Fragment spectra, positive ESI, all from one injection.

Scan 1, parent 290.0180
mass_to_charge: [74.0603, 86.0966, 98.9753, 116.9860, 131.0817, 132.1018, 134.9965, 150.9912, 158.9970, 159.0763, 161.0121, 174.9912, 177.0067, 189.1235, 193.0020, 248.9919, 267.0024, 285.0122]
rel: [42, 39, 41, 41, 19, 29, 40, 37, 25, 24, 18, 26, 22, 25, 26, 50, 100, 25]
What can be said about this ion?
Reads as metal adduct ion. Confidence 0.70. tR 7.1 min.

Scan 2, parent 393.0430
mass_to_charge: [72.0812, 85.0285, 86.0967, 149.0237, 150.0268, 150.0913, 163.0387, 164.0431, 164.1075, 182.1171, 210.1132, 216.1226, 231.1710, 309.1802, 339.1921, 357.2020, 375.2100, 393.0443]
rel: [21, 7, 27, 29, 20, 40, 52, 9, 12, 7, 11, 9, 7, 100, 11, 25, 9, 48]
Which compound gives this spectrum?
Small ions: 164.1075 C10H14NO+, 150.0913 C9H12NO+, 86.0967 C5H12N+, 85.0285 C4H5O2+, 72.0812 C4H10N+. Formula: undetermined. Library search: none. tR 6.8 min.

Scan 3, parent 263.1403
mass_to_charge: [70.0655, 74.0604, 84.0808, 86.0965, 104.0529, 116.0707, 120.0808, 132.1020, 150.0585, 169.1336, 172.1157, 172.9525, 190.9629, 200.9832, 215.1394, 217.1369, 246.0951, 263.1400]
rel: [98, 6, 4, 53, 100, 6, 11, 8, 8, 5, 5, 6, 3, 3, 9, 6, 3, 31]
label: ["C4H8N+", "C3H8NO+", "C5H10N+", "C5H12N+", null, "C5H10NO2+", "C8H10N+", "C6H14NO2+", null, null, null, null, null, null, null, null, null, "C14H19N2O3+ (precursor)"]
Annotation?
Ion formula probably C14H19N2O3+. This scan alone may not settle the call. Confidence 0.79. tR 7.5 min.

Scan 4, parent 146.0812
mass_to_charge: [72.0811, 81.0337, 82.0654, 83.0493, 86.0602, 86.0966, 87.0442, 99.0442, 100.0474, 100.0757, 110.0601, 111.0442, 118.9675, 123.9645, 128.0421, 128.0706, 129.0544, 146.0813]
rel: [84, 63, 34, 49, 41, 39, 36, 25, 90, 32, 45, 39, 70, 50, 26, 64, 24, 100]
label: ["C4H10N+ (loss of C2H2O3)", "C5H5O+ (loss of CH7NO2)", "C5H8N+ (loss of CH2O2 + H2O)", "C5H7O+ (loss of CH5NO2)", "C4H8NO+ (loss of C2H4O2)", null, "C4H7O2+ (loss of C2H5NO)", "C5H7O2+ (loss of CH5NO)", null, "C5H10NO+ (loss of CH2O2)", "C6H8NO+ (loss of 2 H2O)", "C6H7O2+ (loss of H2O + NH3)", null, null, null, "C6H10NO2+ (loss of H2O)", "C6H9O3+ (loss of NH3)", "C6H12NO3+ (precursor)"]
What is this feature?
The ion is C6H12NO3+. Confidence 0.93. tR 6.9 min.

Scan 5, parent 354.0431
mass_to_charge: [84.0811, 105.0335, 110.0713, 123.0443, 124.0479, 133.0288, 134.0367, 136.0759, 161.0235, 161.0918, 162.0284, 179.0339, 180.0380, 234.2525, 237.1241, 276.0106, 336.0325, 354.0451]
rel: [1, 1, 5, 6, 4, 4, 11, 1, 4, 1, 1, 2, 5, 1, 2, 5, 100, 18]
label: [null, null, null, "C7H7O2+", null, "C8H5O2+", "C8H6O2+•", null, "C9H5O3+", null, null, null, null, null, null, null, "C12H11NNaO9+ (loss of H2O)", "C12H13NNaO10+ (precursor)"]
What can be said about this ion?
Ion C12H13NNaO10+, likely [M+Na]+ of C12H13NO10; structure open. This ion alone may not settle the call. Confidence 0.73. tR 6.6 min.

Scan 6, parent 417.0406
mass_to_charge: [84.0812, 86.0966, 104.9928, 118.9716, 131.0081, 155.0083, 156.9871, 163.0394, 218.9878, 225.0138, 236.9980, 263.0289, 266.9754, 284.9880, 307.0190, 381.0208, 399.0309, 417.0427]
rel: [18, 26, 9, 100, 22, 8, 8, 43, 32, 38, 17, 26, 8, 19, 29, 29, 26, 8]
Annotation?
Precursor loses H2O to 399.0309, 2 H2O to 381.0208. Small ions: 86.0966 C5H12N+, 84.0812 C5H10N+. Formula: undetermined. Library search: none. tR 6.9 min.

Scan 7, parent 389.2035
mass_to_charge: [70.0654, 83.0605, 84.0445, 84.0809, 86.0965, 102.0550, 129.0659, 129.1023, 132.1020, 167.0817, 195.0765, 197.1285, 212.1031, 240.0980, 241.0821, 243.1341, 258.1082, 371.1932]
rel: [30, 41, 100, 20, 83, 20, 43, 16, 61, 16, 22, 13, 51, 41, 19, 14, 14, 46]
label: ["C4H8N+", "C4H7N2+", "C4H6NO+", "C5H10N+", "C5H12N+", "C4H8NO2+", "C5H9N2O2+", "C6H13N2O+", "C6H14NO2+", "C8H11N2O2+", "C9H11N2O3+", "C10H17N2O2+", "C9H14N3O3+", "C10H14N3O4+", "C10H13N2O5+", "C11H19N2O4+", "C10H16N3O5+", "C16H27N4O6+ (loss of H2O)"]
Which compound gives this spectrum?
[M+H]+ of C16H28N4O7; a weak lead is Gln-Glu-Leu, CC(C)CC(NC(=O)C(CCC(=O)O)NC(=O)C(N)CCC(N)=O)C(=O)O or something close to it. Confidence 0.50. tR 7.3 min.
Ranked candidates for C16H28N4O7 [M+H]+: Gln-Glu-Leu, CC(C)CC(NC(=O)C(CCC(=O)O)NC(=O)C(N)CCC(N)=O)C(=O)O 34% | Gln-Glu-Ile, CCC(C)C(NC(=O)C(CCC(=O)O)NC(=O)C(N)CCC(N)=O)C(=O)O 9% | Glu-Gln-Leu, CC(C)CC(NC(=O)C(CCC(N)=O)NC(=O)C(N)CCC(=O)O)C(=O)O 8% | none of these 49%

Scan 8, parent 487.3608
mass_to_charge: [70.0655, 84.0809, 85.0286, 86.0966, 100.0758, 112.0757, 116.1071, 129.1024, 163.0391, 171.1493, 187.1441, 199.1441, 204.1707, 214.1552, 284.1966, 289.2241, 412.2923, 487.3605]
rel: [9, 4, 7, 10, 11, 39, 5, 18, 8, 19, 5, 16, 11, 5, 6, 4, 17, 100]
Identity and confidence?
Small ions: 171.1493 C9H19N2O+, 129.1024 C6H13N2O+, 116.1071 C6H14NO+, 112.0757 C6H10NO+, 100.0758 C5H10NO+, 86.0966 C5H12N+, 85.0286 C4H5O2+, 84.0809 C5H10N+, 70.0655 C4H8N+. Tentative formulas, best first: C23H47N6O5+ (100% of fragment height). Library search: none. tR 7.3 min.

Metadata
Sample origin: Penicillium
Acquired on: Q Exactive
Method: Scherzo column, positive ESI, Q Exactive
Material: fungal Mycelia
Extract: methanol-water (1:1)
Time: 1 week
Dataset: Tomato Endophyte Positive Mode
